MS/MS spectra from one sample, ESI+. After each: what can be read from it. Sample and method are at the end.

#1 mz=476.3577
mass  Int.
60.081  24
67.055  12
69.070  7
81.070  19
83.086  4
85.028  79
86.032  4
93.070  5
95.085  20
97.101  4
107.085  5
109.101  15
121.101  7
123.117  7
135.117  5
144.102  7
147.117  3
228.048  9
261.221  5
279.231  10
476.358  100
A weak lead: CAR 18:0;O3, C25H49NO7, [M+H]+. Estimated probability 0.81. RT = 3.2 min.
Peaks:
m/z 60.081 C3H10N+
m/z 67.055 C5H7+
m/z 69.070 C5H9+
m/z 81.070 C6H9+
m/z 83.086 C6H11+
m/z 85.028 C4H5O2+
m/z 93.070 C7H9+
m/z 95.085 C7H11+
m/z 97.101 C7H13+
m/z 107.085 C8H11+
m/z 109.101 C8H13+
m/z 121.101 C9H13+
m/z 123.117 C9H15+
m/z 135.117 C10H15+
m/z 144.102 C7H14NO2+
m/z 147.117 C11H15+
m/z 261.221 C18H29O+
m/z 476.358 precursor

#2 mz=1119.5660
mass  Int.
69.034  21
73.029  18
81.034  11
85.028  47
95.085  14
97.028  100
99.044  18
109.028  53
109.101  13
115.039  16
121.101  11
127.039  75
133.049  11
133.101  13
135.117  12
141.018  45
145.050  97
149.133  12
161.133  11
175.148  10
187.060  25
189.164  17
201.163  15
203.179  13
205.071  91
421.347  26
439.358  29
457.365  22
Low-mass fragments fit 161.133 C12H17+, 149.133 C11H17+, 135.117 C10H15+, 133.101 C10H13+, 121.101 C9H13+, 115.039 C5H7O3+, 109.101 C8H13+, 99.044 C5H7O2+, 95.085 C7H11+, 85.028 C4H5O2+, 81.034 C5H5O+, 73.029 C3H5O2+, 69.034 C4H5O+. RT = 3.2 min

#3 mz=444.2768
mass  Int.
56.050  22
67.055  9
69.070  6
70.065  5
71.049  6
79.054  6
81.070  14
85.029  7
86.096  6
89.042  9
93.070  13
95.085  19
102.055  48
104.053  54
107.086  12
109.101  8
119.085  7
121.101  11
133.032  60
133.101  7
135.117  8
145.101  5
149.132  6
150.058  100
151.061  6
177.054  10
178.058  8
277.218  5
Tentative formulas, best first: C23H42NO5S+ (97% of fragment height). If C23H42NO5S+: fragment formulas: 277.218 C18H29O2+, 177.054 C10H9O3+, 150.058 C5H12NO2S+, 149.132 C11H17+, 145.101 C11H13+, 135.117 C10H15+, 133.101 C10H13+, 133.032 C5H9O2S+, 121.101 C9H13+, 119.085 C9H11+, 109.101 C8H13+, 107.086 C8H11+, 104.053 C4H10NS+, 102.055 C4H8NO2+, 95.085 C7H11+, 93.070 C7H9+, 89.042 C4H9S+, 86.096 C5H12N+, 85.029 C4H5O2+, 81.070 C6H9+, 79.054 C6H7+, 71.049 C4H7O+, 70.065 C4H8N+, 69.070 C5H9+, 67.055 C5H7+, 56.050 C3H6N+. RT = 3.2 min

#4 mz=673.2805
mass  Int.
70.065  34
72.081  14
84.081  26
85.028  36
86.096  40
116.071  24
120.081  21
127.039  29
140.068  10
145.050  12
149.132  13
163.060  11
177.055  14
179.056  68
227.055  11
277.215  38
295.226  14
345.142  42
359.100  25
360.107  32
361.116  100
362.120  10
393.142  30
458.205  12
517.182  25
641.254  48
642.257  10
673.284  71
Mass differences fit CH4O to 641.254. Low-mass fragments fit 149.132 C11H17+, 120.081 C8H10N+, 116.071 C5H10NO2+, 86.096 C5H12N+, 85.028 C4H5O2+, 84.081 C5H10N+, 72.081 C4H10N+, 70.065 C4H8N+. Possible markers: 120.081 (phenylalanine immonium), 86.096 (leucine or isoleucine immonium), 84.081 (lysine or pipecolate immonium). RT = 3.2 min

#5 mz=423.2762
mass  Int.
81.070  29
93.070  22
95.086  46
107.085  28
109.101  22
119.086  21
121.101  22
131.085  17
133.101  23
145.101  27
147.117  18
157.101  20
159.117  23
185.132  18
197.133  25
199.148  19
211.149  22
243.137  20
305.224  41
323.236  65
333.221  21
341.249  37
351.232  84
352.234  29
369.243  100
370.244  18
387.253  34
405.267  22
Mass differences fit H2O to 405.267. Low-mass fragments fit 159.117 C12H15+, 157.101 C12H13+, 147.117 C11H15+, 145.101 C11H13+, 133.101 C10H13+, 131.085 C10H11+, 121.101 C9H13+, 119.086 C9H11+, 109.101 C8H13+, 107.085 C8H11+, 95.086 C7H11+, 93.070 C7H9+, 81.070 C6H9+. Tentative formulas, best first: C25H35N4O2+ (90% of fragment height). RT = 3.2 min

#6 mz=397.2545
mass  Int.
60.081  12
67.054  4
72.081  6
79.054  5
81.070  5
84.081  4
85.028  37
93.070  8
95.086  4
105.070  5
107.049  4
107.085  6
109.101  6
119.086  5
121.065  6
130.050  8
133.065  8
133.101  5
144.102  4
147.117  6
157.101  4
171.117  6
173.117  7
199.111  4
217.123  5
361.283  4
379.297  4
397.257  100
Best ion formula, uncertain: C20H38NaO6+. Another ion of the same compound would help confirm this. Estimated probability 0.56. RT = 3.2 min.
Peaks:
m/z 67.054 C5H7+
m/z 79.054 C6H7+
m/z 81.070 C6H9+
m/z 85.028 C4H5O2+
m/z 93.070 C7H9+
m/z 95.086 C7H11+
m/z 105.070 C8H9+
m/z 107.049 C7H7O+
m/z 107.085 C8H11+
m/z 109.101 C8H13+
m/z 119.086 C9H11+
m/z 121.065 C8H9O+
m/z 133.065 C9H9O+
m/z 133.101 C10H13+
m/z 147.117 C11H15+
m/z 157.101 C12H13+
m/z 171.117 C13H15+
m/z 173.117 C9H17O3+
m/z 199.111 C14H15O+
m/z 217.123 C14H17O2+
m/z 397.257 precursor

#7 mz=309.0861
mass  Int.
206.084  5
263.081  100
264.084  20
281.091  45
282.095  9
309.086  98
Likely Flazin, O=C(O)c1cc2c([nH]c3ccccc32)c(-c2ccc(CO)o2)n1 (C17H12N2O4, [M+H]+). Estimated probability 0.75. RT = 3.2 min.
Peaks:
m/z 263.081 C16H11N2O2+ loss of CH2O2
m/z 281.091 C16H13N2O3+ loss of CO
m/z 309.086 precursor
Chance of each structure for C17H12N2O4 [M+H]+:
75% Flazin, O=C(O)c1cc2c([nH]c3ccccc32)c(-c2ccc(CO)o2)n1
25% not listed

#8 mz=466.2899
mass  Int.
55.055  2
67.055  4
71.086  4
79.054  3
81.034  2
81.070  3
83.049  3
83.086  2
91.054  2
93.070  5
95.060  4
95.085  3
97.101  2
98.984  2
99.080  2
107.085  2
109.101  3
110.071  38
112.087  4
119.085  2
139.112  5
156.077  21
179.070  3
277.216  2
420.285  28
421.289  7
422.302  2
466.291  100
Best ion formula, uncertain: C24H40N3O6+. Estimated probability 0.64. RT = 3.3 min.
Peaks:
m/z 55.055 C4H7+
m/z 67.055 C5H7+
m/z 71.086 C5H11+
m/z 79.054 C6H7+
m/z 81.034 C5H5O+
m/z 81.070 C6H9+
m/z 83.049 C5H7O+
m/z 83.086 C6H11+
m/z 91.054 C7H7+
m/z 93.070 C7H9+
m/z 95.060 C5H7N2+
m/z 95.085 C7H11+
m/z 97.101 C7H13+
m/z 99.080 C6H11O+
m/z 107.085 C8H11+
m/z 109.101 C8H13+
m/z 110.071 C5H8N3+
m/z 112.087 C5H10N3+
m/z 119.085 C9H11+
m/z 139.112 C9H15O+
m/z 156.077 C6H10N3O2+
m/z 179.070 C10H11O3+
m/z 277.216 C18H29O2+
m/z 420.285 C23H38N3O4+ loss of CH2O2
m/z 422.302 C23H40N3O4+ loss of CO2
m/z 466.291 precursor

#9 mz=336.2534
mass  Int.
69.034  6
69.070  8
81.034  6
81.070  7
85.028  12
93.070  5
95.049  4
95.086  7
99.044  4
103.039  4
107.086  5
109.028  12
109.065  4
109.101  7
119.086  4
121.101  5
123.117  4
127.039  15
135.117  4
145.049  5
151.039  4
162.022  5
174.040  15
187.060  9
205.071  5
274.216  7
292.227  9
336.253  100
Low-mass fragments fit 135.117 C10H15+, 123.117 C9H15+, 121.101 C9H13+, 119.086 C9H11+, 109.101 C8H13+, 107.086 C8H11+, 103.039 C4H7O3+, 95.086 C7H11+, 93.070 C7H9+, 85.028 C4H5O2+, 81.070 C6H9+, 81.034 C5H5O+, 69.070 C5H9+, 69.034 C4H5O+. RT = 3.3 min

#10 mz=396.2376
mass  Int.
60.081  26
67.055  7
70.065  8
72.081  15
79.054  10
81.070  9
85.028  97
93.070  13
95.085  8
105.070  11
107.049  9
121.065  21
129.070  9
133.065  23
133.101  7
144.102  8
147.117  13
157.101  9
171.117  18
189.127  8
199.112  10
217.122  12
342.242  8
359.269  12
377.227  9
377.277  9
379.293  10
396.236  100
A weak lead: CAR 12:1;O2, C19H35NO6, [M+Na]+. Another ion of the same compound would help confirm this. Estimated probability 0.59. RT = 3.3 min.
Peaks:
m/z 60.081 C3H10N+
m/z 67.055 C5H7+
m/z 70.065 C4H8N+
m/z 72.081 C4H10N+
m/z 79.054 C6H7+
m/z 81.070 C6H9+
m/z 85.028 C4H5O2+
m/z 93.070 C7H9+
m/z 95.085 C7H11+
m/z 105.070 C8H9+
m/z 107.049 C7H7O+
m/z 121.065 C8H9O+
m/z 129.070 C10H9+
m/z 133.065 C9H9O+
m/z 133.101 C10H13+
m/z 144.102 C7H14NO2+
m/z 147.117 C11H15+
m/z 157.101 C12H13+
m/z 171.117 C13H15+
m/z 189.127 C13H17O+
m/z 199.112 C14H15O+
m/z 217.122 C14H17O2+
m/z 396.236 precursor

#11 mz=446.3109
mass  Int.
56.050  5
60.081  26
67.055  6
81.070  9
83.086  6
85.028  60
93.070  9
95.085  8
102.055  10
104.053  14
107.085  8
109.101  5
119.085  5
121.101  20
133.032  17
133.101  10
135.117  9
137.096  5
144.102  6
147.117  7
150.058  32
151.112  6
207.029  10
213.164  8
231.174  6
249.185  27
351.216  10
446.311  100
A weak lead: CAR 16:1;O3, C23H43NO7, [M+H]+. Estimated probability 0.85. RT = 3.3 min.
Peaks:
m/z 56.050 C3H6N+
m/z 60.081 C3H10N+
m/z 67.055 C5H7+
m/z 81.070 C6H9+
m/z 83.086 C6H11+
m/z 85.028 C4H5O2+
m/z 93.070 C7H9+
m/z 95.085 C7H11+
m/z 102.055 C4H8NO2+
m/z 107.085 C8H11+
m/z 109.101 C8H13+
m/z 119.085 C9H11+
m/z 121.101 C9H13+
m/z 133.101 C10H13+
m/z 135.117 C10H15+
m/z 137.096 C9H13O+
m/z 144.102 C7H14NO2+
m/z 147.117 C11H15+
m/z 151.112 C10H15O+
m/z 213.164 C16H21+
m/z 231.174 C16H23O+
m/z 351.216 C20H31O5+ loss of C3H13NO2
m/z 446.311 precursor

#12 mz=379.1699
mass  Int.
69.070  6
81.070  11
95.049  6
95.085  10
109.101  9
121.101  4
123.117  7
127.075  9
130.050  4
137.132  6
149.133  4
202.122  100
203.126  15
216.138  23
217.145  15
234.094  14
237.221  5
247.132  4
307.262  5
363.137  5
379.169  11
Low-mass fragments fit 137.132 C10H17+, 123.117 C9H15+, 109.101 C8H13+, 95.085 C7H11+, 81.070 C6H9+, 69.070 C5H9+. RT = 3.3 min

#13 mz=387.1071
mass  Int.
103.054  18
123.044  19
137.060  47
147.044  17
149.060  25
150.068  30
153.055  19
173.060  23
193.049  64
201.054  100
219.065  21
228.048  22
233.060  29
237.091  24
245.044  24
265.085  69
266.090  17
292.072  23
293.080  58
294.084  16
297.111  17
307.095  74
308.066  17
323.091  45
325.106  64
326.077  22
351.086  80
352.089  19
[M+H]+ of C20H18O8; a weak lead is DCA-CC, COc1cc(C2Oc3c(OC)cc(C=CC(=O)O)cc3C2C(=O)O)ccc1O or something close to it. Estimated probability 0.69. RT = 3.3 min.
Peaks:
m/z 103.054 C8H7+
m/z 123.044 C7H7O2+
m/z 137.060 C8H9O2+
m/z 147.044 C9H7O2+
m/z 149.060 C9H9O2+
m/z 150.068 C9H10O2+•
m/z 153.055 C8H9O3+
m/z 173.060 C11H9O2+
m/z 193.049 C10H9O4+
m/z 201.054 C12H9O3+
m/z 219.065 C12H11O4+
m/z 233.060 C16H9O2+
m/z 237.091 C16H13O2+
m/z 245.044 C13H9O5+
m/z 265.085 C17H13O3+
m/z 292.072 C18H12O4+•
m/z 293.080 C18H13O4+ loss of C2H6O4
m/z 297.111 C18H17O4+ loss of C2H2O4
m/z 307.095 C19H15O4+ loss of CH4O4
m/z 308.066 C18H12O5+•
m/z 323.091 C19H15O5+ loss of CH2O2 + H2O
m/z 325.106 C19H17O5+ loss of CH2O3
m/z 326.077 C18H14O6+•
m/z 351.086 C20H15O6+ loss of 2 H2O
Chance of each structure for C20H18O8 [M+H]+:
15% DCA-CC, COc1cc(C2Oc3c(OC)cc(C=CC(=O)O)cc3C2C(=O)O)ccc1O
12% COc1cc(C=C(C(=O)O)C(=Cc2ccc(O)c(OC)c2)C(=O)O)ccc1O
73% not listed

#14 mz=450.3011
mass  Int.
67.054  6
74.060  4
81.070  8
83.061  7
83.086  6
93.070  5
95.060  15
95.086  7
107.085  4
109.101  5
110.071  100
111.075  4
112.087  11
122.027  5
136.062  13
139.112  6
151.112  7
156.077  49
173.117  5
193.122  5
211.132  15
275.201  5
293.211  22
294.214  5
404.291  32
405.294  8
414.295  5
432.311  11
Low-mass fragments fit 139.112 C9H15O+, 95.086 C7H11+, 95.060 C5H7N2+, 83.086 C6H11+, 83.061 C4H7N2+, 81.070 C6H9+, 67.054 C5H7+. RT = 3.3 min

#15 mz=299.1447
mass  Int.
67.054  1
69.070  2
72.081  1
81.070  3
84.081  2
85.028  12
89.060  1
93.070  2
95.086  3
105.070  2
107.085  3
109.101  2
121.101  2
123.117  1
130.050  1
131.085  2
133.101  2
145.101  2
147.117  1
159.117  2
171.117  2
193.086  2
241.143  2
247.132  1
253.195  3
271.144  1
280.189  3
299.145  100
Low-mass fragments fit 171.117 C13H15+, 159.117 C12H15+, 147.117 C11H15+, 145.101 C11H13+, 133.101 C10H13+, 131.085 C10H11+, 123.117 C9H15+, 121.101 C9H13+, 109.101 C8H13+, 107.085 C8H11+, 105.070 C8H9+, 95.086 C7H11+, 93.070 C7H9+, 89.060 C4H9O2+, 85.028 C4H5O2+, 84.081 C5H10N+, 81.070 C6H9+, 72.081 C4H10N+, 69.070 C5H9+, 67.054 C5H7+. Possible markers: 84.081 (lysine or pipecolate immonium). RT = 3.3 min

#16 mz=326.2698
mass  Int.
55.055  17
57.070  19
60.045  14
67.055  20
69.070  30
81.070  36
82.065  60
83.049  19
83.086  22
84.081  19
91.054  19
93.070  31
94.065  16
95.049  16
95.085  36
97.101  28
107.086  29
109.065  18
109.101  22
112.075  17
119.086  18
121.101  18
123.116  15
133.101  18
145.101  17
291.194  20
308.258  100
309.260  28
A weak lead: SPB 19:3;O3, C19H35NO3, [M+H]+. Estimated probability 0.73. RT = 3.3 min.
Peaks:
m/z 55.055 C4H7+
m/z 57.070 C4H9+
m/z 60.045 C2H6NO+
m/z 67.055 C5H7+
m/z 69.070 C5H9+
m/z 81.070 C6H9+
m/z 82.065 C5H8N+
m/z 83.049 C5H7O+
m/z 83.086 C6H11+
m/z 84.081 C5H10N+
m/z 91.054 C7H7+
m/z 93.070 C7H9+
m/z 94.065 C6H8N+
m/z 95.049 C6H7O+
m/z 95.085 C7H11+
m/z 97.101 C7H13+
m/z 107.086 C8H11+
m/z 109.065 C7H9O+
m/z 109.101 C8H13+
m/z 112.075 C6H10NO+
m/z 119.086 C9H11+
m/z 121.101 C9H13+
m/z 123.116 C9H15+
m/z 133.101 C10H13+
m/z 145.101 C11H13+
m/z 308.258 C19H34NO2+ loss of H2O

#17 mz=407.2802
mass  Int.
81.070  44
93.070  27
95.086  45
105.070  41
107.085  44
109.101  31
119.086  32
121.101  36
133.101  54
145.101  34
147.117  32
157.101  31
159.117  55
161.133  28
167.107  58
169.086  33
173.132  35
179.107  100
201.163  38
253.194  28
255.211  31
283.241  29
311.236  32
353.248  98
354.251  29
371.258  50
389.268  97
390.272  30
Mass differences fit H2O to 389.268, 2 H2O to 371.258, 3 H2O to 353.248. Low-mass fragments fit 173.132 C13H17+, 161.133 C12H17+, 159.117 C12H15+, 157.101 C12H13+, 147.117 C11H15+, 145.101 C11H13+, 133.101 C10H13+, 121.101 C9H13+, 119.086 C9H11+, 109.101 C8H13+, 107.085 C8H11+, 105.070 C8H9+, 95.086 C7H11+, 93.070 C7H9+, 81.070 C6H9+. RT = 3.3 min

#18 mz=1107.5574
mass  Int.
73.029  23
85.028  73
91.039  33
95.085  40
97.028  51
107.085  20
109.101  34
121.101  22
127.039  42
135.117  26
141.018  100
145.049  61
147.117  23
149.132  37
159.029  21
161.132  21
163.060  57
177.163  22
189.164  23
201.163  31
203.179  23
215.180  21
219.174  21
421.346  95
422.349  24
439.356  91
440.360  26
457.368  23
[M+H]+ of C53H86O24; a weak lead is CC1(C)CC2C3=CCC4C5(C)CCC(OC6OC(C(=O)O)C(O)C(O)C6OC6OC(CO)C(O)C(O)C6OC6OC(CO)C(O)C(O)C6O)C(C)(CO)C5CCC4(C)C3(C)CCC2(C)C(OC2OCC(O)C(O)C2O)C1O or something close to it. Class: Prenol lipids. Estimated probability 0.53. RT = 3.3 min.
Peaks:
m/z 73.029 C3H5O2+
m/z 85.028 C4H5O2+
m/z 91.039 C3H7O3+
m/z 95.085 C7H11+
m/z 97.028 C5H5O2+
m/z 107.085 C8H11+
m/z 109.101 C8H13+
m/z 121.101 C9H13+
m/z 127.039 C6H7O3+
m/z 135.117 C10H15+
m/z 141.018 C6H5O4+
m/z 145.049 C6H9O4+
m/z 147.117 C11H15+
m/z 149.132 C11H17+
m/z 159.029 C6H7O5+
m/z 161.132 C12H17+
m/z 163.060 C6H11O5+
m/z 177.163 C13H21+
m/z 189.164 C14H21+
m/z 201.163 C15H21+
m/z 203.179 C15H23+
m/z 215.180 C16H23+
m/z 219.174 C15H23O+
m/z 421.346 C30H45O+
m/z 439.356 C30H47O2+
m/z 457.368 C30H49O3+
Chance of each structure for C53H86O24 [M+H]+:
30% Soyasaponin A2, CC1(C)CC2C3=CCC4C5(C)CCC(OC6OC(C(=O)O)C(O)C(O)C6OC6OC(CO)C(O)C(O)C6O)C(C)(CO)C5CCC4(C)C3(C)CCC2(C)C(OC2OCC(O)C(OC3OC(CO)C(O)C(O)C3O)C2O)C1O
12% CC1(C)CC2C3=CCC4C5(C)CCC(OC6OC(C(=O)O)C(O)C(O)C6OC6OC(CO)C(O)C(O)C6O)C(C)(CO)C5CCC4(C)C3(C)CCC2(C)C(OC2OCC(O)C(O)C2OC2OC(CO)C(O)C(O)C2O)C1O
6% CC1(C)CC2C3=CCC4C5(C)CCC(OC6OC(C(=O)O)C(O)C(O)C6OC6OC(CO)C(O)C(O)C6OC6OC(CO)C(O)C(O)C6O)C(C)(CO)C5CCC4(C)C3(C)CCC2(C)C(OC2OCC(O)C(O)C2O)C1O
6% CC1(C)CC(O)C2(CO)C(O)CC3(C)C(=CCC4C5(C)CCC(OC6OC(C(=O)O)C(O)C(OC7OCC(O)C(O)C7OC7OC(CO)C(O)C(O)C7O)C6OC6OC(CO)C(O)C(O)C6O)C(C)(C)C5CCC43C)C2C1
46% not listed

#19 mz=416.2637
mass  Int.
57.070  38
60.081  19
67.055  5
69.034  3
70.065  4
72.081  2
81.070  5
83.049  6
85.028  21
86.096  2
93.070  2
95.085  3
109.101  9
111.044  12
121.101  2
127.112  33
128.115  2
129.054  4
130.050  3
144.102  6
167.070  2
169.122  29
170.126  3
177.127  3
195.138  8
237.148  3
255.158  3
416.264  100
Best ion formula, uncertain: C21H38NO7+. Estimated probability 0.50. RT = 3.3 min.
Peaks:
m/z 57.070 C4H9+
m/z 60.081 C3H10N+
m/z 67.055 C5H7+
m/z 69.034 C4H5O+
m/z 70.065 C4H8N+
m/z 72.081 C4H10N+
m/z 81.070 C6H9+
m/z 83.049 C5H7O+
m/z 85.028 C4H5O2+
m/z 86.096 C5H12N+
m/z 93.070 C7H9+
m/z 95.085 C7H11+
m/z 109.101 C8H13+
m/z 111.044 C6H7O2+
m/z 121.101 C9H13+
m/z 127.112 C8H15O+
m/z 129.054 C6H9O3+
m/z 130.050 C5H8NO3+
m/z 144.102 C7H14NO2+
m/z 167.070 C9H11O3+
m/z 169.122 C10H17O2+
m/z 177.127 C12H17O+
m/z 195.138 C12H19O2+
m/z 237.148 C14H21O3+
m/z 255.158 C14H23O4+
m/z 416.264 precursor

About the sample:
Species: Mus musculus
Mass spectrometer: Q Exactive
Preparation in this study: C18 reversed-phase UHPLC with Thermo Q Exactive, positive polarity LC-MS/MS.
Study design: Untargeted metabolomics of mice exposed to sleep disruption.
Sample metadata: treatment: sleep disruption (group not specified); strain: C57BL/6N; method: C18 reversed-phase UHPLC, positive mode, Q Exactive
Study: ONR MouseStudy
Tags: Sleep disruption
